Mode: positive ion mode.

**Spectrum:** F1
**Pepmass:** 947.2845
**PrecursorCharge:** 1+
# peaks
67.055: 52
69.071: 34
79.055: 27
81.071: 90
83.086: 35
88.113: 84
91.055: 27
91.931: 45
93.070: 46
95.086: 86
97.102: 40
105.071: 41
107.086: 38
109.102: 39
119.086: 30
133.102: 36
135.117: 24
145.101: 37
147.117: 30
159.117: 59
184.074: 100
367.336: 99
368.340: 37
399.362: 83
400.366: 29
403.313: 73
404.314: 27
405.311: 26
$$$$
By mass alone: 147.117 C11H15+, 135.117 C10H15+, 133.102 C10H13+, 119.086 C9H11+, 109.102 C8H13+, 107.086 C8H11+, 105.071 C8H9+, 97.102 C7H13+, 95.086 C7H11+, 93.070 C7H9+, 91.055 C7H7+, 88.113 C5H14N+, 83.086 C6H11+, 81.071 C6H9+, 79.055 C6H7+, 69.071 C5H9+, 67.055 C5H7+. Formula: undetermined. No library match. Eluted at 14.5 min.

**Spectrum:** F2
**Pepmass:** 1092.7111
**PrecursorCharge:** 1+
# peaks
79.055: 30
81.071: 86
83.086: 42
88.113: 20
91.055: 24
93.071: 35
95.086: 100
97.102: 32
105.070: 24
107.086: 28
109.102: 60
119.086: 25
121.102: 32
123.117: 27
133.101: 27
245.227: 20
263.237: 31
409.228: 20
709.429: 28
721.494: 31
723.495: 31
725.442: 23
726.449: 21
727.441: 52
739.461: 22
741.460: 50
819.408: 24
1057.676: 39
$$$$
Mass differences fit H2O + NH3 to 1057.676. By mass alone: 133.101 C10H13+, 123.117 C9H15+, 121.102 C9H13+, 119.086 C9H11+, 109.102 C8H13+, 107.086 C8H11+, 105.070 C8H9+, 97.102 C7H13+, 95.086 C7H11+, 93.071 C7H9+, 91.055 C7H7+, 88.113 C5H14N+, 83.086 C6H11+, 81.071 C6H9+, 79.055 C6H7+. Formula: undetermined. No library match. Eluted at 14.5 min.

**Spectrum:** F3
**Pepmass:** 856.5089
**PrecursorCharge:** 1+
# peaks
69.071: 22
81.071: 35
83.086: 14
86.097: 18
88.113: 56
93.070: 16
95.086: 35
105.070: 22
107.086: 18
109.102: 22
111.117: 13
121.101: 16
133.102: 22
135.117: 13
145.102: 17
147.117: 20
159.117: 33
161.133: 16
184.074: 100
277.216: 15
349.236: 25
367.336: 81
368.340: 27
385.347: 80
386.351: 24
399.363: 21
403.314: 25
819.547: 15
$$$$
By mass alone: 159.117 C12H15+, 145.102 C11H13+, 133.102 C10H13+, 121.101 C9H13+, 111.117 C8H15+, 109.102 C8H13+, 107.086 C8H11+, 105.070 C8H9+, 95.086 C7H11+, 93.070 C7H9+, 88.113 C5H14N+, 86.097 C5H12N+, 83.086 C6H11+, 81.071 C6H9+, 69.071 C5H9+. Formula: undetermined. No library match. Eluted at 14.5 min.

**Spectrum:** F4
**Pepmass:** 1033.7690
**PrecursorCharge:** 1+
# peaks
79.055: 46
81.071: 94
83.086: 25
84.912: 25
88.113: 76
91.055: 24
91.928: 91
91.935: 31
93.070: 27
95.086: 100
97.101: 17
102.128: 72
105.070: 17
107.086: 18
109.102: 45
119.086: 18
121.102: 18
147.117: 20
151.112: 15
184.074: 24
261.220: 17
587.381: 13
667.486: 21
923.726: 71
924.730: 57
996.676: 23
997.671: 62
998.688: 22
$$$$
By mass alone: 147.117 C11H15+, 121.102 C9H13+, 119.086 C9H11+, 109.102 C8H13+, 107.086 C8H11+, 105.070 C8H9+, 102.128 C6H16N+, 97.101 C7H13+, 95.086 C7H11+, 93.070 C7H9+, 91.055 C7H7+, 88.113 C5H14N+, 83.086 C6H11+, 81.071 C6H9+, 79.055 C6H7+. Formula: undetermined. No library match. Eluted at 14.5 min.

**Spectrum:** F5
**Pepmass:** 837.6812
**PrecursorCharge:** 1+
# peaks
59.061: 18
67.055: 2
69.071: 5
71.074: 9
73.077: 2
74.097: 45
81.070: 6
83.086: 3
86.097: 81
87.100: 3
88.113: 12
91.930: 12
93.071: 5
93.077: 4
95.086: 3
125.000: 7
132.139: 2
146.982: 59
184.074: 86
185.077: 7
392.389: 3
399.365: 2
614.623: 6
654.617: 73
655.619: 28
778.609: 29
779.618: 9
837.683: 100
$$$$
Best ion formula, uncertain: C47H95N2NaO6P+. Likely class: Sphingolipids. Estimated probability 0.88. Eluted at 14.5 min.
Peaks:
- 837.683 C47H95N2NaO6P+ (precursor)
- 778.609 C44H86NNaO6P+ (C3H9N lost)
- 93.071 C7H9+
- 88.113 C5H14N+
- 86.097 C5H12N+
- 81.070 C6H9+
- 74.097 C4H12N+
- 69.071 C5H9+
- 59.061 C2H7N2+

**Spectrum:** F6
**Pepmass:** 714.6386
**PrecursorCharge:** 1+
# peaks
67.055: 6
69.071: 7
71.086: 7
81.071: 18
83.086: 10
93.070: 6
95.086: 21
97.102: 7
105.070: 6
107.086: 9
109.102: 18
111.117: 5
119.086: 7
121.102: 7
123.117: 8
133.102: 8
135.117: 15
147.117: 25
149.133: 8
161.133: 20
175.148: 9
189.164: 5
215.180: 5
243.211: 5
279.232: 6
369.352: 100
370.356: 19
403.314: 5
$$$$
Best ion formula, uncertain: C46H84NO4+. Estimated probability 0.76. Eluted at 14.6 min.
Peaks:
- 369.352 C27H45+
- 279.232 C18H31O2+
- 243.211 C18H27+
- 215.180 C16H23+
- 189.164 C14H21+
- 175.148 C13H19+
- 161.133 C12H17+
- 149.133 C11H17+
- 147.117 C11H15+
- 135.117 C10H15+
- 133.102 C10H13+
- 123.117 C9H15+
- 121.102 C9H13+
- 119.086 C9H11+
- 111.117 C8H15+
- 109.102 C8H13+
- 107.086 C8H11+
- 105.070 C8H9+
- 97.102 C7H13+
- 95.086 C7H11+
- 93.070 C7H9+
- 83.086 C6H11+
- 81.071 C6H9+
- 71.086 C5H11+
- 69.071 C5H9+
- 67.055 C5H7+

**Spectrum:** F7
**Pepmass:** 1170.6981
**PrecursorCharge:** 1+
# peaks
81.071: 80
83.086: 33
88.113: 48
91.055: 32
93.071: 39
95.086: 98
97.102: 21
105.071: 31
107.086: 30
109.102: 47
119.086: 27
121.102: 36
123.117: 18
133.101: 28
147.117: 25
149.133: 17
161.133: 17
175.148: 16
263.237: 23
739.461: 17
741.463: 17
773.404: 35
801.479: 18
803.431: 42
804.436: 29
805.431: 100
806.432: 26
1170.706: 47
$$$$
By mass alone: 161.133 C12H17+, 149.133 C11H17+, 133.101 C10H13+, 123.117 C9H15+, 121.102 C9H13+, 119.086 C9H11+, 109.102 C8H13+, 107.086 C8H11+, 105.071 C8H9+, 97.102 C7H13+, 95.086 C7H11+, 93.071 C7H9+, 91.055 C7H7+, 88.113 C5H14N+, 83.086 C6H11+, 81.071 C6H9+. Formula: undetermined. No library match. Eluted at 14.6 min.

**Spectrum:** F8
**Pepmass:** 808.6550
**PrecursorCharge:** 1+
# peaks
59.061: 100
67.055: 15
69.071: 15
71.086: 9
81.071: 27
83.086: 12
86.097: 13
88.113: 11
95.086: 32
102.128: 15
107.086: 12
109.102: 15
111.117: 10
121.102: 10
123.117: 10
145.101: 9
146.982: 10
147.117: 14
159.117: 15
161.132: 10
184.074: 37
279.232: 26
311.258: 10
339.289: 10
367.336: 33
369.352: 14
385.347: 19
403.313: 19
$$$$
By mass alone: 147.117 C11H15+, 123.117 C9H15+, 121.102 C9H13+, 111.117 C8H15+, 109.102 C8H13+, 107.086 C8H11+, 102.128 C6H16N+, 95.086 C7H11+, 88.113 C5H14N+, 86.097 C5H12N+, 83.086 C6H11+, 81.071 C6H9+, 71.086 C5H11+, 69.071 C5H9+, 67.055 C5H7+, 59.061 C2H7N2+. Formula: undetermined. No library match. Eluted at 14.6 min.

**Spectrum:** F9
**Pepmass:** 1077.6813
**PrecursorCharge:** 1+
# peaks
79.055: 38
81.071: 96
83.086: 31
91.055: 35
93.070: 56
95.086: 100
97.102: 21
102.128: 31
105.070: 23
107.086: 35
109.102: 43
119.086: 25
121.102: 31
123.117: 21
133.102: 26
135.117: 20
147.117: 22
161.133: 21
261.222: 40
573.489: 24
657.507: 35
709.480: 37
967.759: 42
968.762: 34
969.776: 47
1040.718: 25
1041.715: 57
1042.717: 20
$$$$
Mass differences fit HCl to 1041.715. By mass alone: 161.133 C12H17+, 147.117 C11H15+, 135.117 C10H15+, 133.102 C10H13+, 123.117 C9H15+, 121.102 C9H13+, 119.086 C9H11+, 109.102 C8H13+, 107.086 C8H11+, 105.070 C8H9+, 102.128 C6H16N+, 97.102 C7H13+, 95.086 C7H11+, 93.070 C7H9+, 91.055 C7H7+, 83.086 C6H11+, 81.071 C6H9+, 79.055 C6H7+. Formula: undetermined. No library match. Eluted at 14.6 min.

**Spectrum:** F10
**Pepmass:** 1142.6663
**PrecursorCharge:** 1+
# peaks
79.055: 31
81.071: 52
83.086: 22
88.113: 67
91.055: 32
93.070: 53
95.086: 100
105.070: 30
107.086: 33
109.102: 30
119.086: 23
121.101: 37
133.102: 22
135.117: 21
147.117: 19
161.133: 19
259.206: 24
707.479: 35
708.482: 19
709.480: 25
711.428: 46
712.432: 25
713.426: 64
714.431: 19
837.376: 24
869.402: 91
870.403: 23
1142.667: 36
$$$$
By mass alone: 147.117 C11H15+, 135.117 C10H15+, 133.102 C10H13+, 121.101 C9H13+, 119.086 C9H11+, 109.102 C8H13+, 107.086 C8H11+, 105.070 C8H9+, 95.086 C7H11+, 93.070 C7H9+, 91.055 C7H7+, 88.113 C5H14N+, 83.086 C6H11+, 81.071 C6H9+, 79.055 C6H7+. Formula: undetermined. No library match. Eluted at 14.6 min.

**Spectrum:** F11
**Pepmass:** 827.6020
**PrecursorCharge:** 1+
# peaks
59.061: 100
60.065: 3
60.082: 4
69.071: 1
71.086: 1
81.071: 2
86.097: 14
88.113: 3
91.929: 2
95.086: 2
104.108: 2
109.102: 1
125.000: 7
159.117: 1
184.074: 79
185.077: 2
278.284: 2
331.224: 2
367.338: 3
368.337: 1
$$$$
By mass alone: 86.097 C5H12N+, 59.061 C2H7N2+. Formula: undetermined. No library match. Eluted at 14.6 min.

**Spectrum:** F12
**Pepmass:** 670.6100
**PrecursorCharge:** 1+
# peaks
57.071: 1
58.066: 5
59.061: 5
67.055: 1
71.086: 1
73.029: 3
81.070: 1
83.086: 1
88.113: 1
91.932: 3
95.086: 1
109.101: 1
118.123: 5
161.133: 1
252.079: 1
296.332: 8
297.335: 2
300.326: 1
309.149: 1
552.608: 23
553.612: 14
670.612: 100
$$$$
Probably Cer 42:2;O2, C42H81NO3, as [M+Na]+. Another ion of the same compound would help confirm this. Estimated probability 0.90. Eluted at 14.6 min.
Peaks:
- 670.612 C42H81NNaO3+ (precursor)
- 552.608 C37H78NO+
- 296.332 C20H42N+
- 118.123 C6H16NO+
- 88.113 C5H14N+
- 81.070 C6H9+
- 73.029 C3H5O2+
- 71.086 C5H11+
- 58.066 C3H8N+

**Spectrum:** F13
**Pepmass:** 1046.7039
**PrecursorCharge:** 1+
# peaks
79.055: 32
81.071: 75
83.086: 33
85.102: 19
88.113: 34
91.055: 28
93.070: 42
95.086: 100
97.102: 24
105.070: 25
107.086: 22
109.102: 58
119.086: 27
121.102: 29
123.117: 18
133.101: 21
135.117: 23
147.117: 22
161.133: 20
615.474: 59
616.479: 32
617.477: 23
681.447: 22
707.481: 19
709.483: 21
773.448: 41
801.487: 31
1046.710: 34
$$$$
By mass alone: 161.133 C12H17+, 123.117 C9H15+, 121.102 C9H13+, 119.086 C9H11+, 109.102 C8H13+, 107.086 C8H11+, 105.070 C8H9+, 97.102 C7H13+, 95.086 C7H11+, 93.070 C7H9+, 91.055 C7H7+, 88.113 C5H14N+, 85.102 C6H13+, 83.086 C6H11+, 81.071 C6H9+, 79.055 C6H7+. Formula: undetermined. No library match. Eluted at 14.6 min.

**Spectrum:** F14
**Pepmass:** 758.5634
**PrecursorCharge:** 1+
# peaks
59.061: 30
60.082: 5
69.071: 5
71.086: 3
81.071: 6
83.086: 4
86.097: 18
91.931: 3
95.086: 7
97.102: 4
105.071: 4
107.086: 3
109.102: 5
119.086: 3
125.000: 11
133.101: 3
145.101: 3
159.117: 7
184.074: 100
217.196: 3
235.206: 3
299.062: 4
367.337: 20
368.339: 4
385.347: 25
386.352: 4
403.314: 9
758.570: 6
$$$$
A weak lead: PC 34:2, C42H80NO8P, [M+H]+. This scan alone may not settle the call. Estimated probability 0.69. Eluted at 14.6 min.
Peaks:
- 758.570 C42H81NO8P+ (precursor)
- 385.347 C27H45O+
- 367.337 C27H43+
- 159.117 C12H15+
- 125.000 C2H6O4P+
- 109.102 C8H13+
- 97.102 C7H13+
- 95.086 C7H11+
- 86.097 C5H12N+
- 81.071 C6H9+
- 69.071 C5H9+
- 60.082 C3H10N+

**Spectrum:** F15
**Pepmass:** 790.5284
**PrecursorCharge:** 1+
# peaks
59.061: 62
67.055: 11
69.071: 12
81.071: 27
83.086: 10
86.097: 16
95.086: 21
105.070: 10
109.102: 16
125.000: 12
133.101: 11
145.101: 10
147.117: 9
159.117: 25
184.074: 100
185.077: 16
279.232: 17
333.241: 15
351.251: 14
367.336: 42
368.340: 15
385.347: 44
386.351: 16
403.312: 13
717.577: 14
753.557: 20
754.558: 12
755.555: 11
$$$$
Best ion formula, uncertain: C41H77NO11P+. This scan alone may not settle the call. Estimated probability 0.60. Eluted at 14.6 min.
Peaks:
- 385.347 C27H45O+
- 367.336 C27H43+
- 279.232 C18H31O2+
- 159.117 C12H15+
- 147.117 C11H15+
- 145.101 C11H13+
- 133.101 C10H13+
- 125.000 C2H6O4P+
- 109.102 C8H13+
- 105.070 C8H9+
- 95.086 C7H11+
- 86.097 C5H12N+
- 83.086 C6H11+
- 81.071 C6H9+
- 69.071 C5H9+
- 67.055 C5H7+
Chance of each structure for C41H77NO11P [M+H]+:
- CCCCCCCCCCCCCCC(=O)OCC(COP(=O)(O)OCC[N+](C)(C)C)OC(=O)CC=CCC1C(O)CC(O)C1C=CC(O)CCCCC 5%
- CCCCCCCCCCCCCCC(=O)OC(COC(=O)CC=CCC1C(O)CC(O)C1C=CC(O)CCCCC)COP(=O)(O)OCC[N+](C)(C)C 5%
- CCCCCCCCCCCCCCCC(=O)OCC(COP(=O)(O)OCC[N+](C)(C)C)OC(=O)CCCCCCCC(C=CC=O)OC1CCCCO1 3%
- other 87%

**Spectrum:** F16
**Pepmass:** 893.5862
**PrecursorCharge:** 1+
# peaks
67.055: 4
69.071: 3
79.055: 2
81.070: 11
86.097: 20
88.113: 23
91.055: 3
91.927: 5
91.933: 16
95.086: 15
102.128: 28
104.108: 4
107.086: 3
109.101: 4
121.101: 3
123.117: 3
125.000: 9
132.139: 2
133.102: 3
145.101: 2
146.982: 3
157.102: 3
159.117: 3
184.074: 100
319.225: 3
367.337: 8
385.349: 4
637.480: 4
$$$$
By mass alone: 102.128 C6H16N+, 95.086 C7H11+, 88.113 C5H14N+, 86.097 C5H12N+, 81.070 C6H9+. Formula: undetermined. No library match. Eluted at 14.6 min.

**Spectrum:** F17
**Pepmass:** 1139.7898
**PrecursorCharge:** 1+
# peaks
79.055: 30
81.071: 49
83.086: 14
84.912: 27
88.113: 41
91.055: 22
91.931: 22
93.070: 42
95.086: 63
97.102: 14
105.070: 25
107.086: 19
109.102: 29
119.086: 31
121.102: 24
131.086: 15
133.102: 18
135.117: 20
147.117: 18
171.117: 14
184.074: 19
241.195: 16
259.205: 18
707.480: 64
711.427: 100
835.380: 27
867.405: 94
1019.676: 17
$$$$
By mass alone: 147.117 C11H15+, 135.117 C10H15+, 133.102 C10H13+, 131.086 C10H11+, 121.102 C9H13+, 119.086 C9H11+, 109.102 C8H13+, 107.086 C8H11+, 105.070 C8H9+, 97.102 C7H13+, 95.086 C7H11+, 93.070 C7H9+, 91.055 C7H7+, 88.113 C5H14N+, 83.086 C6H11+, 81.071 C6H9+, 79.055 C6H7+. Formula: undetermined. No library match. Eluted at 14.6 min.

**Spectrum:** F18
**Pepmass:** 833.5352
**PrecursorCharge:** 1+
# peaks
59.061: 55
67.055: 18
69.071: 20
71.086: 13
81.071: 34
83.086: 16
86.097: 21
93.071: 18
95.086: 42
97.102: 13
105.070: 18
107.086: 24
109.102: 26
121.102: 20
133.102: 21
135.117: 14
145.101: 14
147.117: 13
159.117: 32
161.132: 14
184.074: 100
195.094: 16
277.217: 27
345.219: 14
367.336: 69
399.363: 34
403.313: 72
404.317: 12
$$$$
By mass alone: 147.117 C11H15+, 145.101 C11H13+, 135.117 C10H15+, 133.102 C10H13+, 121.102 C9H13+, 109.102 C8H13+, 107.086 C8H11+, 105.070 C8H9+, 97.102 C7H13+, 95.086 C7H11+, 93.071 C7H9+, 86.097 C5H12N+, 83.086 C6H11+, 81.071 C6H9+, 71.086 C5H11+, 69.071 C5H9+, 67.055 C5H7+, 59.061 C2H7N2+. Formula: undetermined. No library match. Eluted at 14.6 min.

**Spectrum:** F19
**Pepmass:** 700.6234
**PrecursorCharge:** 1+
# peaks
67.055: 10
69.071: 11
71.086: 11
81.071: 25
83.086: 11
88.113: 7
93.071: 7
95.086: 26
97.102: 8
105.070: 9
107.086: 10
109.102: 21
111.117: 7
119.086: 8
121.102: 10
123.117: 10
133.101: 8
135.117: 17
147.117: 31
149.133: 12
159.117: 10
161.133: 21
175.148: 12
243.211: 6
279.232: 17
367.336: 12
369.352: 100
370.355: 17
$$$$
Likely formula C45H78O4 ([M+NH4]+, ion C45H82NO4+). Estimated probability 0.80. Eluted at 14.7 min.
Peaks:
- 369.352 C27H45+
- 367.336 C27H43+
- 279.232 C18H31O2+
- 243.211 C18H27+
- 175.148 C13H19+
- 161.133 C12H17+
- 159.117 C12H15+
- 149.133 C11H17+
- 147.117 C11H15+
- 135.117 C10H15+
- 133.101 C10H13+
- 123.117 C9H15+
- 121.102 C9H13+
- 119.086 C9H11+
- 111.117 C8H15+
- 109.102 C8H13+
- 107.086 C8H11+
- 105.070 C8H9+
- 97.102 C7H13+
- 95.086 C7H11+
- 93.071 C7H9+
- 83.086 C6H11+
- 81.071 C6H9+
- 71.086 C5H11+
- 69.071 C5H9+
- 67.055 C5H7+

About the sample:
Organism or sample type: Homo sapiens
Mass spectrometer: Q-Exactive
Preparation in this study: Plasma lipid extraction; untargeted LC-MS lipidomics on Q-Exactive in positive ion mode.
Method: positive mode LC-MS, Q-Exactive
Material: plasma
Clinical group: normal control
Project: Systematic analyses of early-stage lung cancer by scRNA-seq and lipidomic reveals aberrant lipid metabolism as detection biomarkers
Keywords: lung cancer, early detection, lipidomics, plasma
